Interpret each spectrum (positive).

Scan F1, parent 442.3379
- 59.0513: 14
- 99.0817: 1
- 117.0907: 14 C6H13O2+
- 175.1313: 15
- 233.1745: 11 C12H25O4+
- 251.1873: 1
- 291.2164: 7
- 423.9446: 3
- 425.3102: 100 C21H45O8+ (loss of NH3)
- 442.3374: 82 precursor
-> [M+NH4]+ of C21H44O8; probably PPG (7), CC(O)COC(C)COC(C)COC(C)COC(C)COC(C)COC(C)CO or a near isomer. Class: Organooxygen compounds. Observed at 0.5 min.
Candidates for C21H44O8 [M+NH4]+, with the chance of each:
- 0.41 PPG (7), CC(O)COC(C)COC(C)COC(C)COC(C)COC(C)COC(C)CO
- 0.07 CC(O)COCC(C)OCC(C)OCC(C)OCC(C)OCC(C)OCC(C)O
- 0.06 OCCCOCCCOCCCOCCCOCCCOCCCOCCCO
- 0.46 something else

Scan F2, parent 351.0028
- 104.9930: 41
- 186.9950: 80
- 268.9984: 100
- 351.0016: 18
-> Likely salt cluster ion: C8H12O8Na5+. Observed at 0.4 min.

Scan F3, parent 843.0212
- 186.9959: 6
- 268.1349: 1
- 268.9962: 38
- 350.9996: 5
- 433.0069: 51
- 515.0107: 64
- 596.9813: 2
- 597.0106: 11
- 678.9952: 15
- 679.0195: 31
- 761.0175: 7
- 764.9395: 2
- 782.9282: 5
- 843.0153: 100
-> Likely salt cluster ion: C20H30O20Na11+. Observed at 0.4 min.

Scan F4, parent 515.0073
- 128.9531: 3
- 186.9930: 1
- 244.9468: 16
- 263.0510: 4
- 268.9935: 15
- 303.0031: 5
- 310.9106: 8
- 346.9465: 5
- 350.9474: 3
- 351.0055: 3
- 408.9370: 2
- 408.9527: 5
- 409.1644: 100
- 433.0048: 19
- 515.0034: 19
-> Likely salt cluster ion: C12H18O12Na7+. A better scan would help confirm this. Observed at 0.4 min.

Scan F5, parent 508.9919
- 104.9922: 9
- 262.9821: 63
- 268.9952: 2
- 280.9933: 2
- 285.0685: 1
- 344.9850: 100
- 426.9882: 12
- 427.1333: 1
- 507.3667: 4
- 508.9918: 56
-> Reads as inorganic or metal-containing ion. Observed at 0.4 min.

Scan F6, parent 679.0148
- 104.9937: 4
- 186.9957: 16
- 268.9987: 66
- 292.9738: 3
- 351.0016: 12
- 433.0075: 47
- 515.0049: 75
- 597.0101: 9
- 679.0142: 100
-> Likely salt cluster ion: C16H24O16Na9+. Observed at 0.4 min.

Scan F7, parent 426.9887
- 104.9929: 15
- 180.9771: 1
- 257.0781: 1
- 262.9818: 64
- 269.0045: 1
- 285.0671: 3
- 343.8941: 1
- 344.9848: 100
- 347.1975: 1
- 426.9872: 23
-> Reads as inorganic or metal-containing ion. Observed at 0.4 min.

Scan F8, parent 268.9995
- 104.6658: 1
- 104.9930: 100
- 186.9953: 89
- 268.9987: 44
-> Likely salt cluster ion: C6H9O6Na4+. Observed at 0.4 min.

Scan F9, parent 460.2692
- 69.0309: 2
- 74.0972: 14 C4H12N+
- 105.0708: 1
- 119.0857: 27 C9H11+
- 121.0707: 1
- 133.0654: 1
- 135.0812: 7 C9H11O+
- 145.1017: 1
- 147.0625: 3
- 245.1156: 2
- 281.1346: 3
- 387.1703: 3
- 415.2111: 40 C24H31O6+ (loss of C2H7N)
- 443.2035: 2
- 460.2695: 100 precursor
-> Ion formula probably C26H38NO6+. Observed at 0.6 min.

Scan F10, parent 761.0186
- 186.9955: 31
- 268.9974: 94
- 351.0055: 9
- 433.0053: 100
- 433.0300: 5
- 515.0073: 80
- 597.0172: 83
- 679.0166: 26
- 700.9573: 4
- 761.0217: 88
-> Likely salt cluster ion: C18H27O18Na10+. Observed at 0.4 min.

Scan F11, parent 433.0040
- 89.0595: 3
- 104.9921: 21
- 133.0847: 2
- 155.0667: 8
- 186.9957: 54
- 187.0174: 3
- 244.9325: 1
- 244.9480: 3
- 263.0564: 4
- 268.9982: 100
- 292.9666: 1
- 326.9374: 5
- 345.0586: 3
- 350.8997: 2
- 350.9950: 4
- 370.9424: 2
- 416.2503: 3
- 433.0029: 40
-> Likely salt cluster ion: C10H15O10Na6+. Observed at 0.4 min.

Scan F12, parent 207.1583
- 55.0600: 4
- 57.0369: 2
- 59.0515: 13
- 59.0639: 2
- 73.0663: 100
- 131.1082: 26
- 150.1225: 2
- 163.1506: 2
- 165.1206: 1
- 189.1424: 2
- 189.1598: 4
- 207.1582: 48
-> Composition C10H23O4+; not identified further. A better scan would help confirm this. Some main peaks are unassigned, so the spectrum may be mixed. Observed at 0.5 min.

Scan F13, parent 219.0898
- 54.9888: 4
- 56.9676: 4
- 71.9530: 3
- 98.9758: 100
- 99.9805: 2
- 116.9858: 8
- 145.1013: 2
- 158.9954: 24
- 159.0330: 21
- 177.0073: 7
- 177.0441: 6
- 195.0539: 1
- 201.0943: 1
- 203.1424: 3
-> Reads as metal adduct ion. Observed at 0.2 min.

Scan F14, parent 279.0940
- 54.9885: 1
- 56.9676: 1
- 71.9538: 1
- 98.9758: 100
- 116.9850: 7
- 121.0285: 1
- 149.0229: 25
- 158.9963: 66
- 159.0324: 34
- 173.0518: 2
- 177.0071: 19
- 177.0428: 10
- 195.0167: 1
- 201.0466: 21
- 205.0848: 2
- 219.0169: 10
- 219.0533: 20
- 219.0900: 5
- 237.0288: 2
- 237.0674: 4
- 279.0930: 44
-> Composition C18H16OP+; not identified further. Some main peaks are unassigned, so the spectrum may be mixed. Observed at 0.1 min.

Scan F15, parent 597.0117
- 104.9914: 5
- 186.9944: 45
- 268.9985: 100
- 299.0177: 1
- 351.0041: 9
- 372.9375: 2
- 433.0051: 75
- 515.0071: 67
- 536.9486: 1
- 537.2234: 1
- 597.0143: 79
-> Likely salt cluster ion: C14H21O14Na8+. Observed at 0.4 min.

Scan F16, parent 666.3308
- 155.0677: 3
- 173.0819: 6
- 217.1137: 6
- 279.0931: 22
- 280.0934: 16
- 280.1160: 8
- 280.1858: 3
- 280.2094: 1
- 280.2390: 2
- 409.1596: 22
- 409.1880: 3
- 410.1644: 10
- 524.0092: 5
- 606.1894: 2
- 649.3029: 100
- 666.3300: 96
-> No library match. No formula scored well. Neutral losses: NH3 to 649.3029. Observed at 0.5 min.

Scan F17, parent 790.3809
- 105.0707: 6 C8H9+
- 121.0648: 3
- 147.0655: 1
- 267.1233: 9 C14H19O5+
- 281.1023: 2
- 369.1707: 2
- 387.1812: 100 C22H27O6+
- 404.2076: 51 C22H30NO6+
- 790.3803: 17 precursor
-> Likely formula C22H26O6 ([2M+NH4]+, ion C44H56NO12+). This ion alone may not settle the call. Observed at 0.5 min.

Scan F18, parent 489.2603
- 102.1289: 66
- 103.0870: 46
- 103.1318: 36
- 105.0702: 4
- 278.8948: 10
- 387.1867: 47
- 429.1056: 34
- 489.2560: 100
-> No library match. No formula scored well. Low-mass fragments fit 105.0702 C8H9+, 103.0870 C4H11N2O+. Observed at 0.6 min.

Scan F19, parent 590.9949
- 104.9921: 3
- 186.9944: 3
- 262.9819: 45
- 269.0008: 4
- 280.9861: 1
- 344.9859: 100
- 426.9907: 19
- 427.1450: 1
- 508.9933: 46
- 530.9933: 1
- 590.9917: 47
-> Reads as inorganic or metal-containing ion. Observed at 0.4 min.

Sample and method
Run details: material: lipid standards; method: reversed phase LC-QTOF; run type: standard
Data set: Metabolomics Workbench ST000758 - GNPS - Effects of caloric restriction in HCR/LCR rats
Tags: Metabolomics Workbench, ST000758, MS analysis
